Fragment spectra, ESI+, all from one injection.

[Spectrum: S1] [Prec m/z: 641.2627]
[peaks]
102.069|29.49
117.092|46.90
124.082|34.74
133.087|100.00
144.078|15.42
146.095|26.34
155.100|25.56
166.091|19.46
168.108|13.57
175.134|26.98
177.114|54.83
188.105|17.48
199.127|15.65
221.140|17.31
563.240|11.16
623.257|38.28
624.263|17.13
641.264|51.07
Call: C35H37N4O8+; most likely C35H36N4O8 as [M+H]+. No structure assigned. Elutes at 1263 s.
Assigned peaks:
117.092 C6H13O2+
175.134 C9H19O3+
188.105 C7H14N3O3+
623.257 C35H35N4O7+ (H2O lost)
641.264 C35H37N4O8+ (precursor)

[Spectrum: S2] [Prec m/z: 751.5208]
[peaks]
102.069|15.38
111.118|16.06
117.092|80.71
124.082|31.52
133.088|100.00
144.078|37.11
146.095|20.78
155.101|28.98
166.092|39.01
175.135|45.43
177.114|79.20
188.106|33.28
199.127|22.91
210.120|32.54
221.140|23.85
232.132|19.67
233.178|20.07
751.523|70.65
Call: Small ions: 111.118 C8H15+. Elutes at 1290 s.

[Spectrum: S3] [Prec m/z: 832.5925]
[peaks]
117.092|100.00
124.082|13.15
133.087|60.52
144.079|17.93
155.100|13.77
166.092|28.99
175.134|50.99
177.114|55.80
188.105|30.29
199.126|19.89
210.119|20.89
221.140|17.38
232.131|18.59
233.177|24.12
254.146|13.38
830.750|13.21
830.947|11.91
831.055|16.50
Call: Probably PC 38:4, C46H84NO8P, as [M+Na]+. Another ion of the same compound would help confirm this. Elutes at 1207 s.
Assigned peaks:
117.092 C6H13O2+
175.134 C9H19O3+
188.105 C10H15NNaO+
232.131 C12H19NNaO2+
233.177 C12H25O4+

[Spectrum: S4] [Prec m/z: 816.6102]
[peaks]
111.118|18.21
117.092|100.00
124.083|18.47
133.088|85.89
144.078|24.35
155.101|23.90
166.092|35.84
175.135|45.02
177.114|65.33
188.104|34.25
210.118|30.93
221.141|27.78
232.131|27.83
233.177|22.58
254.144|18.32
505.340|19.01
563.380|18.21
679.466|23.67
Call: Tentative composition C41H86NO14+. The call may need more than this one scan. Elutes at 1238 s.
Assigned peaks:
111.118 C8H15+
117.092 C6H13O2+
175.135 C9H19O3+
233.177 C12H25O4+

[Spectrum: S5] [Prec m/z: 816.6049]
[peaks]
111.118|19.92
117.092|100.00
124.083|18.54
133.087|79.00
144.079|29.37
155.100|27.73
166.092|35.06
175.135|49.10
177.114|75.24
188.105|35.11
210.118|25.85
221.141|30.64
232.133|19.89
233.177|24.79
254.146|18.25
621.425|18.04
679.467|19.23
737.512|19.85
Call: Small ions: 111.118 C8H15+. Elutes at 1215 s.

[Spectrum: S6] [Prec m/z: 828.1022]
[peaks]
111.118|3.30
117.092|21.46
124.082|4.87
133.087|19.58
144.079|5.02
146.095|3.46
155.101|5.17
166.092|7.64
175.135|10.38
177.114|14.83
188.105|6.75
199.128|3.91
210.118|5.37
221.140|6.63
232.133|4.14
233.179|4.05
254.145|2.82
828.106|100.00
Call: Small ions: 111.118 C8H15+. Elutes at 1224 s.

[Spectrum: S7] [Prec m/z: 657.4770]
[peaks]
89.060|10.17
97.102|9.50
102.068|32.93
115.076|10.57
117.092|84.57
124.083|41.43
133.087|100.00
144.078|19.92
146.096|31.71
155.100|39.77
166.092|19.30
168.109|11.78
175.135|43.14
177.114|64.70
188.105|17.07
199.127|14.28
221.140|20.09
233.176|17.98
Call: Small ions: 97.102 C7H13+, 89.060 C4H9O2+. Elutes at 1216 s.

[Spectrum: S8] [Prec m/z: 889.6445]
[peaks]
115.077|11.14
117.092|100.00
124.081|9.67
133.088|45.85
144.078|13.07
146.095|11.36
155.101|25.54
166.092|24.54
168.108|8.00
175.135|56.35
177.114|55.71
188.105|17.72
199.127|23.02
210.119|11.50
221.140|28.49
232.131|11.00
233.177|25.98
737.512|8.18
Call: Tentative composition C45H93O16+. This scan alone may not settle the call. Elutes at 1165 s.
Assigned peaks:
115.077 C6H11O2+
117.092 C6H13O2+
175.135 C9H19O3+
233.177 C12H25O4+
Ranked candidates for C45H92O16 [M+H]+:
CC(O)COC(C)COC(C)COC(C)COC(C)COC(C)COC(C)COC(C)COC(C)COC(C)COC(C)COC(C)COC(C)COC(C)COC(C)CO, p=0.22
other, p=0.78

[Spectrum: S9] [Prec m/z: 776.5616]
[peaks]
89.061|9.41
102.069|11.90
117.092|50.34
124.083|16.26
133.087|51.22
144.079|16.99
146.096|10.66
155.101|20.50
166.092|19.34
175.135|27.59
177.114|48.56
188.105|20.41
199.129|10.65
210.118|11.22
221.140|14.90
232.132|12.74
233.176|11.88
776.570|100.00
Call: Small ions: 89.061 C4H9O2+. Commonly read as 89.061 (polyethylene glycol unit), though other structures fit. Elutes at 1279 s.

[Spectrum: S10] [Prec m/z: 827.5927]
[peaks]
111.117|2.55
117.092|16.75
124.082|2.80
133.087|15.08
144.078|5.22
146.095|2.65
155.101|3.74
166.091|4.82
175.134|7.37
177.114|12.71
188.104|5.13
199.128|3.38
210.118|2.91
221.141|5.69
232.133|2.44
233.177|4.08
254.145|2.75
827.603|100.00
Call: Small ions: 111.117 C8H15+. Elutes at 1262 s.

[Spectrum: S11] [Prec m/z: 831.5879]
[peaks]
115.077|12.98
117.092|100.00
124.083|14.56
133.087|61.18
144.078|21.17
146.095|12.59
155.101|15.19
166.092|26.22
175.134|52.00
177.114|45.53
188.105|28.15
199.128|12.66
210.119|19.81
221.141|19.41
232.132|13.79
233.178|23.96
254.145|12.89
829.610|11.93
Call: Not annotated. Elutes at 1266 s.

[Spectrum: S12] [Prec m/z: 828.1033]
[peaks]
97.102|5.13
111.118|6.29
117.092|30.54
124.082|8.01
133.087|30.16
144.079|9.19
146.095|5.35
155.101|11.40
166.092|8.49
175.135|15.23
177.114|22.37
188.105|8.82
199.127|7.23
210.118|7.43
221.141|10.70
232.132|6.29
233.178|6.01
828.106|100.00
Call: Small ions: 111.118 C8H15+, 97.102 C7H13+. Elutes at 1159 s.

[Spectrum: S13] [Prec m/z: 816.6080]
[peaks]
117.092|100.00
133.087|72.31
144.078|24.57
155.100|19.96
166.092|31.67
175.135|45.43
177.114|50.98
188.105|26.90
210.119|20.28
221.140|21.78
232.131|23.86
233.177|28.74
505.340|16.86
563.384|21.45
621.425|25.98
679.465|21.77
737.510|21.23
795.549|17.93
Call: Unknown. Elutes at 1283 s.

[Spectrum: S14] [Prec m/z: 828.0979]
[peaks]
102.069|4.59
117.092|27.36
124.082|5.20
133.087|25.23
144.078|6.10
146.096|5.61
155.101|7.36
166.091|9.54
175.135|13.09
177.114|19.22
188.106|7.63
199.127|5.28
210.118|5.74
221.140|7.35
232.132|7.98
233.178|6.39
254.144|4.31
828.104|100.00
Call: Unassigned. Elutes at 1199 s.

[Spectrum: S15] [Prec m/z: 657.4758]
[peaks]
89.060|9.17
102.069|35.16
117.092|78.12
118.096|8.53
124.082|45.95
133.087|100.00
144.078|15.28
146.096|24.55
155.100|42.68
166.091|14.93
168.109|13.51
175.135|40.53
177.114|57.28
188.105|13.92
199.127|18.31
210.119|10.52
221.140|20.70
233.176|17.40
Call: Tentative composition C33H69O12+. The call may need more than this one scan. Elutes at 1196 s.
Assigned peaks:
89.060 C4H9O2+
117.092 C6H13O2+
175.135 C9H19O3+
233.176 C12H25O4+
Ranked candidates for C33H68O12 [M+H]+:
PPG (11), CC(O)COC(C)COC(C)COC(C)COC(C)COC(C)COC(C)COC(C)COC(C)COC(C)COC(C)CO, p=0.37
other, p=0.63

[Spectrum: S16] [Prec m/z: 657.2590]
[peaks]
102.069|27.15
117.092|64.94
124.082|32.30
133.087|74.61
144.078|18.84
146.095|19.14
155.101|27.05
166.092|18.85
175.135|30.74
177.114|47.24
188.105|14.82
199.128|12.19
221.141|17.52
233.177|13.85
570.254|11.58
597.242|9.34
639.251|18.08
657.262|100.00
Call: Precursor loses H2O to 639.251, C2H4O2 to 597.242. Elutes at 1249 s.

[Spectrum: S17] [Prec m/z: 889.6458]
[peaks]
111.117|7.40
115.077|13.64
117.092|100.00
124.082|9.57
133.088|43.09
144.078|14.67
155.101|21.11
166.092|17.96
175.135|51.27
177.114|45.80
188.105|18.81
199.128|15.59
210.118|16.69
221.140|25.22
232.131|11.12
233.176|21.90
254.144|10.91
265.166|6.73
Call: C45H93O16+; most likely C45H92O16 as [M+H]+. No structure assigned. This scan alone may not settle the call. Elutes at 1202 s.
Assigned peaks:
111.117 C8H15+
115.077 C6H11O2+
117.092 C6H13O2+
175.135 C9H19O3+
233.176 C12H25O4+
265.166 C12H25O6+
Ranked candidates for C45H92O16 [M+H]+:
CC(O)COC(C)COC(C)COC(C)COC(C)COC(C)COC(C)COC(C)COC(C)COC(C)COC(C)COC(C)COC(C)COC(C)COC(C)CO, p=0.29
other, p=0.71

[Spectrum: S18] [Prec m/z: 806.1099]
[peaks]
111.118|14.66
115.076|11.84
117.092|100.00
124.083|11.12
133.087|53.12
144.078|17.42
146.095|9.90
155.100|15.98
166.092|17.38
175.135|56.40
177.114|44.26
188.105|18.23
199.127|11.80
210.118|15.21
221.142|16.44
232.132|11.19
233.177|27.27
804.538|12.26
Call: Small ions: 111.118 C8H15+. Elutes at 1235 s.

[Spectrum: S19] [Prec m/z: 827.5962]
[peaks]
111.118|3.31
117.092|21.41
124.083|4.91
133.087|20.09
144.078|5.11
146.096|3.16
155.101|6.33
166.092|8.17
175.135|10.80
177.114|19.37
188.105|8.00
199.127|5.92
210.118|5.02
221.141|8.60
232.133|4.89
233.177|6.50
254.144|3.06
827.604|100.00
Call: Small ions: 111.118 C8H15+. Elutes at 1211 s.

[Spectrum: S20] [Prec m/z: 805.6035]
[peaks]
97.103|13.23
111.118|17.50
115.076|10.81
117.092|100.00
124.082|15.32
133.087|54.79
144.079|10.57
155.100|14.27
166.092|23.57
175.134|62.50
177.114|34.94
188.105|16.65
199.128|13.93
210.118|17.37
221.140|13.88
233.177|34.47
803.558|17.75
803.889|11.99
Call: Small ions: 111.118 C8H15+, 97.103 C7H13+. Elutes at 1260 s.

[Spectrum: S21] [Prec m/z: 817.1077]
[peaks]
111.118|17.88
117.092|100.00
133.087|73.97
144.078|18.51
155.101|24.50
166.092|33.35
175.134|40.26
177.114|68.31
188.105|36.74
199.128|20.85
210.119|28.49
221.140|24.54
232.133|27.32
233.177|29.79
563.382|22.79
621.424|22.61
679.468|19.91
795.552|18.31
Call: Small ions: 111.118 C8H15+. Elutes at 1245 s.

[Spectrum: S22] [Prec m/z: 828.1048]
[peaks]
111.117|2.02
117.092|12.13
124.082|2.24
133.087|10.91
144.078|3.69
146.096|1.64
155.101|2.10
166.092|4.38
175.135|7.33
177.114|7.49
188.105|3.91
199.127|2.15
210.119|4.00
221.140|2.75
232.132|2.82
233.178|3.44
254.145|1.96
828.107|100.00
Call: Small ions: 111.117 C8H15+. Elutes at 1287 s.

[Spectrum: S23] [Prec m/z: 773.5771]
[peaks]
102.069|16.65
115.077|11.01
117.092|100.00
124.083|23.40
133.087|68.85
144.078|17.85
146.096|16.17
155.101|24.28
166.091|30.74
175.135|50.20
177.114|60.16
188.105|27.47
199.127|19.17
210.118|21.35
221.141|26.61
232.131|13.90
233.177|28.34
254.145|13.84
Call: No confident match or formula. Elutes at 1273 s.

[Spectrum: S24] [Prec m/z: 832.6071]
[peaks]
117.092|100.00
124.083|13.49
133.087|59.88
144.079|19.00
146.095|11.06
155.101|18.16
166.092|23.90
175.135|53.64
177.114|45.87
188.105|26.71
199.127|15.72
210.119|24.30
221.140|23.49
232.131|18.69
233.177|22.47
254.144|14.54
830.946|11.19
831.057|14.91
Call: Tentative composition C42H87O15+. The selected precursor is its M+1 isotope peak. Elutes at 1221 s.

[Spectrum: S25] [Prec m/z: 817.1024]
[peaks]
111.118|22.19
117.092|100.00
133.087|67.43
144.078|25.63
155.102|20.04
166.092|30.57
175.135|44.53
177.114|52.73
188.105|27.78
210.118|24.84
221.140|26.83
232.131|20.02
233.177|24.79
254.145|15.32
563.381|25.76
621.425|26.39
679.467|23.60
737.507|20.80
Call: Small ions: 111.118 C8H15+. Elutes at 1265 s.

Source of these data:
Sample origin: Nostoc calcicola
MS platform: impact
Fraction: BA7
Title: Fractionation of strain 142 and 5
